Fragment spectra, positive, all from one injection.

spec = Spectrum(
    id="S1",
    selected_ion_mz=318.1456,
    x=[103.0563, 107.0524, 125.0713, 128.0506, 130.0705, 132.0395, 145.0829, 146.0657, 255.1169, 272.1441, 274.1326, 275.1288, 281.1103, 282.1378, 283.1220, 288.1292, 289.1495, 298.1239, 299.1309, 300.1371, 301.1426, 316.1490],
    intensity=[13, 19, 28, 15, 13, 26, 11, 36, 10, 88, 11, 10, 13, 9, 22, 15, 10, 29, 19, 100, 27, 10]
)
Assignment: Fragments with one fitting formula: 128.0506 C9H6N+. No confident formula. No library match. Retention 484 s.

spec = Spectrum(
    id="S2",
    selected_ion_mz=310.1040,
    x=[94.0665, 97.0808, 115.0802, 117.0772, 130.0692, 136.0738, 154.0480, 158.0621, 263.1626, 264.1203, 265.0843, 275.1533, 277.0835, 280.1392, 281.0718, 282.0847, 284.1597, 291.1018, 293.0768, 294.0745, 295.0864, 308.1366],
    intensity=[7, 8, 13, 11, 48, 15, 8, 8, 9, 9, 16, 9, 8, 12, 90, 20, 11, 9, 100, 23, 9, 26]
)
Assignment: Best ion formula, uncertain: C17H16N3OS+. Retention 486 s.

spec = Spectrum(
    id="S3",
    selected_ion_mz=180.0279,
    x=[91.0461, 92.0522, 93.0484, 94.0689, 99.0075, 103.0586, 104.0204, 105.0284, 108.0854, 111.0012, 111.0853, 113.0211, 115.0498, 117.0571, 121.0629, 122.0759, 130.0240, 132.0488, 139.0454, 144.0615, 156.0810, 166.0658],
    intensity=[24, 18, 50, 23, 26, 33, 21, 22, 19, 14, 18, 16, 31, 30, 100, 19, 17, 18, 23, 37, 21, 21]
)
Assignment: Fragments with one fitting formula: 115.0498 C4H7N2O2+, 99.0075 C4H3O3+. No confident formula. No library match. Retention 486 s.

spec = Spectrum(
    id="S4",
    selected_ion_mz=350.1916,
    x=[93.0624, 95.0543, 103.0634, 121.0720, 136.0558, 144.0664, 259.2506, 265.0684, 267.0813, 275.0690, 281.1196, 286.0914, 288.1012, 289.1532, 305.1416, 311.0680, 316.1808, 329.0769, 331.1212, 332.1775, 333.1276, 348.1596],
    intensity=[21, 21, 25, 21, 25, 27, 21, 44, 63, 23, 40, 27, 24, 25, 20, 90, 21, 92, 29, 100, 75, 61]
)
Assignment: Losses from the precursor: H2O to 332.1775. Fragments with one fitting formula: 144.0664 C6H10NO3+. No confident formula. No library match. Retention 492 s.

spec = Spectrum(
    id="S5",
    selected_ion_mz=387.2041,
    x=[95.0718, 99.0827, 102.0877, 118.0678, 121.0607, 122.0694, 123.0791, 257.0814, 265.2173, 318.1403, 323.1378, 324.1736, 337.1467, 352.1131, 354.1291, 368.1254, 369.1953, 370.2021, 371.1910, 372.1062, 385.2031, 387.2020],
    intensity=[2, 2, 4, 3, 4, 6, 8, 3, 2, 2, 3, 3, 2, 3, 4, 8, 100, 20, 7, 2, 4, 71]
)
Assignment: Candidate ion formulas, none certain: C20H27N4O4+, score 0.10. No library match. Retention 494 s.

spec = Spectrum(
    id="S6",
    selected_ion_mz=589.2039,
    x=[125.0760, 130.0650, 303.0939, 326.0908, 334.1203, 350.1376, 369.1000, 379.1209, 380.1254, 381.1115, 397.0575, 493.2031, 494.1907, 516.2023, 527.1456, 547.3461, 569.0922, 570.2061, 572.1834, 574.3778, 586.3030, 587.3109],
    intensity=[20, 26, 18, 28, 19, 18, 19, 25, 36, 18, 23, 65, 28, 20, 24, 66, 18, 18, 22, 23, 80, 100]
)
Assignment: Fragments with one fitting formula: 130.0650 C9H8N+. Often a marker: 130.0650 (indole methylene); isomers are possible. No confident formula. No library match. Retention 495 s.

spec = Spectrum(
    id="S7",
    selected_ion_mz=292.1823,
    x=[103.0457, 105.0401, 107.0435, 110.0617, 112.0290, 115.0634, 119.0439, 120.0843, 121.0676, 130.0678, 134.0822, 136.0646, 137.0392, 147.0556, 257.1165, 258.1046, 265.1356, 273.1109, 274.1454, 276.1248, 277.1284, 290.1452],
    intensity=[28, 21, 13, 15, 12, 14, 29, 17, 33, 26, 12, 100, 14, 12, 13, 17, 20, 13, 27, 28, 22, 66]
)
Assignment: No confident formula. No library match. Retention 499 s.

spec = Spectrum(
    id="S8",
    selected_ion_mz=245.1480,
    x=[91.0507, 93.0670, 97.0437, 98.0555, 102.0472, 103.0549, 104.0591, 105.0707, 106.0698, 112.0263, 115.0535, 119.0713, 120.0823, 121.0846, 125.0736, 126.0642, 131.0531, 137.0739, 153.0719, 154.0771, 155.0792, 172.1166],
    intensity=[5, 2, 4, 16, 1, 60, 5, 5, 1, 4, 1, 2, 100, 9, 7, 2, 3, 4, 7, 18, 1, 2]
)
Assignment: No confident formula. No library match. Retention 502 s.

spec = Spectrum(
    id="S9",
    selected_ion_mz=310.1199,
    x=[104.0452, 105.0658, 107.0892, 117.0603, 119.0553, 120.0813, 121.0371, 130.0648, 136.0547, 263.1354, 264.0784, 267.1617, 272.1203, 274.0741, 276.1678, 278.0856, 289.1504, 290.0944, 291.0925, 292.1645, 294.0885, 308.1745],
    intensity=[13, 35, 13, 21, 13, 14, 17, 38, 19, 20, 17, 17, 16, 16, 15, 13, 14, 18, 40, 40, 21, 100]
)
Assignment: Fragments with one fitting formula: 130.0648 C9H8N+, 120.0813 C8H10N+, 105.0658 C3H9N2O2+. Often a marker: 130.0648 (indole methylene); isomers are possible. No confident formula. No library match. Retention 506 s.

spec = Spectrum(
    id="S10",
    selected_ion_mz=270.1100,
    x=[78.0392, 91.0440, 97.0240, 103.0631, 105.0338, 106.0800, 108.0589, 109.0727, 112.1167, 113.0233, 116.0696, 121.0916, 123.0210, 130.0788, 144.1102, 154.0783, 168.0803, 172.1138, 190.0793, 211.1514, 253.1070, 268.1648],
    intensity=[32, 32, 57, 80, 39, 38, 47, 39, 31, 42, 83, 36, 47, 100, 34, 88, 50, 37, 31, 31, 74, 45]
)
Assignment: Fragments with one fitting formula: 116.0696 C5H10NO2+, 113.0233 C5H5O3+. No confident formula. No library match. Retention 510 s.

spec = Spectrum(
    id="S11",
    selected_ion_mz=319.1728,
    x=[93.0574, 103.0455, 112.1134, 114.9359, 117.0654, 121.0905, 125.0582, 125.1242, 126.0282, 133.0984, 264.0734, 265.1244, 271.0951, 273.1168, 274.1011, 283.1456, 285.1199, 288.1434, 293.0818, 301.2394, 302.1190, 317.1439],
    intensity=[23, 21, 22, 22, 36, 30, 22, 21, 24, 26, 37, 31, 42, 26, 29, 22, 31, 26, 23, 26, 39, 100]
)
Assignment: Fragments with one fitting formula: 117.0654 C4H9N2O2+, 112.1134 C7H14N+. No confident formula. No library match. Retention 513 s.

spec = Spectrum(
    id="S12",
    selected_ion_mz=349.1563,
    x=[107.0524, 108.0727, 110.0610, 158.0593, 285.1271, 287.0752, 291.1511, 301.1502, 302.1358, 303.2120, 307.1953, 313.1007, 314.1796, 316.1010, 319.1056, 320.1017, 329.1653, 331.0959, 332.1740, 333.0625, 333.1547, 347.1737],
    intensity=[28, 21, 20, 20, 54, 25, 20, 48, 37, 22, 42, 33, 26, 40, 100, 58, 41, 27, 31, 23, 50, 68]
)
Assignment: Losses from the precursor: CH4S to 301.1502. Fragments with one fitting formula: 110.0610 C6H8NO+. No confident formula. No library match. Retention 513 s.

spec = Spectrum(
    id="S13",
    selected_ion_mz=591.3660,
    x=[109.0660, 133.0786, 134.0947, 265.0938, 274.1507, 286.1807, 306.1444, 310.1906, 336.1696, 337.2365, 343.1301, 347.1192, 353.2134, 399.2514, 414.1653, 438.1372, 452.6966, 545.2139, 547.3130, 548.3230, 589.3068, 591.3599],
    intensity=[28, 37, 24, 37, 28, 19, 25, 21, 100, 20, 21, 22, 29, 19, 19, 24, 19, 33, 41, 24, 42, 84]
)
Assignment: Best ion formula, uncertain: C26H55O14+. Another ion of the same compound would help confirm this. Some main peaks are unassigned, so the spectrum may be mixed. Retention 515 s.

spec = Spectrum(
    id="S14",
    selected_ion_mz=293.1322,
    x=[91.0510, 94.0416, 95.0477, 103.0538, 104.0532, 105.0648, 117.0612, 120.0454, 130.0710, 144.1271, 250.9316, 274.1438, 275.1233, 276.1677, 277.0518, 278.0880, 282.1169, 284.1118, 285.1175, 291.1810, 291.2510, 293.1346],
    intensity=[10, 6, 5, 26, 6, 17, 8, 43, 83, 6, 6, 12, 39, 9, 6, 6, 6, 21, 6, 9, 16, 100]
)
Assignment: Fragments with one fitting formula: 105.0648 C3H9N2O2+. No confident formula. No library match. Retention 523 s.

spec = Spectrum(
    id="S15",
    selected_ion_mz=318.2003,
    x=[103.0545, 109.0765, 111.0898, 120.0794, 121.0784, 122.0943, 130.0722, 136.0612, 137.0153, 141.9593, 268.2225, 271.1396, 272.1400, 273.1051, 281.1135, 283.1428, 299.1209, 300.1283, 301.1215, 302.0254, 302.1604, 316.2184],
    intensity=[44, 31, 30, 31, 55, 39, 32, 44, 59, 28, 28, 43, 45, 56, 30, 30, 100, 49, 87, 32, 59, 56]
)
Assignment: Fragments with one fitting formula: 109.0765 C6H9N2+, 103.0545 C8H7+. No confident formula. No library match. Retention 533 s.

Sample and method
Acquired on: micrOTOF-Q II
Preparation in this study: Cultivation in A1 liquid medium, ethyl acetate extraction, LC-MS on micrOTOF-Q II.
Extract: ethyl acetate
Run type: medium control
Medium: A1 liquid medium
Material: culture extract
Project: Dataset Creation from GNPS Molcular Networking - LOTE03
Keywords: Marine, Bacteria
